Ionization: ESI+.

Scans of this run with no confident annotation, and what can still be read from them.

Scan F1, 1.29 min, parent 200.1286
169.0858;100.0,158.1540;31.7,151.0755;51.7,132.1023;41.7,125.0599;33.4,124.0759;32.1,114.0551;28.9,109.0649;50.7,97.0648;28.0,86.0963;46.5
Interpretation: Ion formula probably C10H18NO3+.
Peak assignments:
- m/z 86.0963 C5H12N+
- m/z 97.0648 C6H9O+
- m/z 109.0649 C7H9O+ (C3H9NO2 lost)
- m/z 114.0551 C5H8NO2+ (C5H10O lost)
- m/z 124.0759 C7H10NO+ (C3H8O2 lost)
- m/z 125.0599 C7H9O2+ (C3H9NO lost)
- m/z 132.1023 C6H14NO2+ (C4H4O lost)
- m/z 151.0755 C9H11O2+ (CH7NO lost)
- m/z 169.0858 C9H13O3+ (CH5N lost)

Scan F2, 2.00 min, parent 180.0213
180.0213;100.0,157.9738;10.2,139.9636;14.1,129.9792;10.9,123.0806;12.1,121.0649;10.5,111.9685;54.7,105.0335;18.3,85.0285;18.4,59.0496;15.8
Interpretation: Not annotated.

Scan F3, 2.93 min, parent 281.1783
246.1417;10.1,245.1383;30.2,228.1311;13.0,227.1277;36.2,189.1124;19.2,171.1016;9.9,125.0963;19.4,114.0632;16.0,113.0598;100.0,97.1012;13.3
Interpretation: Ion formula probably C12H26NO6+. The selected precursor is its M+1 isotope peak.

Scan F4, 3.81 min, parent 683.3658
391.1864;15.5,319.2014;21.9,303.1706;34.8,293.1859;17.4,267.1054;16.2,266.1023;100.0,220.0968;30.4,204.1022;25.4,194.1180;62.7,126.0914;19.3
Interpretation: Small ions: 126.0914 C7H12NO+.

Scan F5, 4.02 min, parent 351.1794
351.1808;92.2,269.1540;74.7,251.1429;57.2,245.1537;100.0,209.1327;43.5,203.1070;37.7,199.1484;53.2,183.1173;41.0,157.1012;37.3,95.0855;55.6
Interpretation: Ion C19H27O6+, likely [M+H]+ of C19H26O6; structure open.
Peak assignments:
- m/z 95.0855 C7H11+
- m/z 157.1012 C12H13+
- m/z 183.1173 C14H15+
- m/z 199.1484 C15H19+
- m/z 203.1070 C13H15O2+
- m/z 209.1327 C16H17+
- m/z 245.1537 C16H21O2+
- m/z 251.1429 C18H19O+
- m/z 269.1540 C18H21O2+ (CH6O4 lost)
- m/z 351.1808 C19H27O6+ (precursor)

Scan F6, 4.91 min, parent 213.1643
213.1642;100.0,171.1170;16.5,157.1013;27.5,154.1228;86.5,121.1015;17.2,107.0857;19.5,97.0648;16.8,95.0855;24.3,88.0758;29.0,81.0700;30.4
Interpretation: Ion formula C16H21+; adduct and structure open. This scan alone may not settle the call.
Peak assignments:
- m/z 81.0700 C6H9+
- m/z 95.0855 C7H11+
- m/z 107.0857 C8H11+
- m/z 121.1015 C9H13+ (C7H8 lost)
- m/z 157.1013 C12H13+ (C4H8 lost)
- m/z 171.1170 C13H15+ (C3H6 lost)
- m/z 213.1642 C16H21+ (precursor)

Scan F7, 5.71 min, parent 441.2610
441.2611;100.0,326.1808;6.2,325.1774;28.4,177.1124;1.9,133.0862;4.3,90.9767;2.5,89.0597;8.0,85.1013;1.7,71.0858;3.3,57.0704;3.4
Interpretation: Tentatively Simvastatin, CCC(C)(C)C(=O)OC1CC(C)C=C2C=CC(C)C(CCC3CC(O)CC(=O)O3)C21 (C25H38O5, [M+Na]+). Class: Lactones.
Peak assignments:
- m/z 57.0704 C4H9+
- m/z 71.0858 C5H11+
- m/z 85.1013 C6H13+
- m/z 325.1774 C19H26NaO3+
- m/z 441.2611 C25H38NaO5+ (precursor)
Structure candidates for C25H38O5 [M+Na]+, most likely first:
- Simvastatin, CCC(C)(C)C(=O)OC1CC(C)C=C2C=CC(C)C(CCC3CC(O)CC(=O)O3)C21 (0.55)
- CCC(CC)C(=O)OC1CC(C)C=C2C=CC(C)C(CCC3CC(O)CC(=O)O3)C21 (0.12)
- CCC(C)(C)C(=O)OC1CC(C)C=C2C=CCC(C)(CCC3CC(O)CC(=O)O3)C21 (0.05)
- not listed (0.28)

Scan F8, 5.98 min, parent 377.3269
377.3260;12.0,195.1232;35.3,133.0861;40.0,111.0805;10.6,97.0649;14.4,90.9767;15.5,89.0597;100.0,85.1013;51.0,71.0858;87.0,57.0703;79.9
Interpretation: Tentatively 2-[2-[2-(2-tridecoxyethoxy)ethoxy]ethoxy]ethanol, CCCCCCCCCCCCCOCCOCCOCCOCCO or a related isomer (C21H44O5, [M+H]+). Class: Organooxygen compounds.
Peak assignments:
- m/z 57.0703 C4H9+
- m/z 71.0858 C5H11+
- m/z 85.1013 C6H13+
- m/z 97.0649 C6H9O+
- m/z 111.0805 C7H11O+
- m/z 195.1232 C8H19O5+
- m/z 377.3260 C21H45O5+ (precursor)
Structure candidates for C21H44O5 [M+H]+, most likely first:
- 2-[2-[2-(2-tridecoxyethoxy)ethoxy]ethoxy]ethanol, CCCCCCCCCCCCCOCCOCCOCCOCCO (0.55)
- not listed (0.45)

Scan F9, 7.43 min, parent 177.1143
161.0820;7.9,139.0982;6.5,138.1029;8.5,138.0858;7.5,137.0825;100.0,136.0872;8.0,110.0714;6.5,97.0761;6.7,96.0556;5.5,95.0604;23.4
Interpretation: Small ions: 161.0820 C8H9N4+, 137.0825 C6H9N4+, 136.0872 C7H10N3+, 110.0714 C5H8N3+, 97.0761 C5H9N2+, 96.0556 C4H6N3+, 95.0604 C5H7N2+.

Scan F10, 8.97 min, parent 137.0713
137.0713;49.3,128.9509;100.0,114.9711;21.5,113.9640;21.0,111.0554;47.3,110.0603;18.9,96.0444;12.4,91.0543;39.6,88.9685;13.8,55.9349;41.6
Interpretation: Ion formula probably C7H9N2O+. This ion alone may not settle the call.
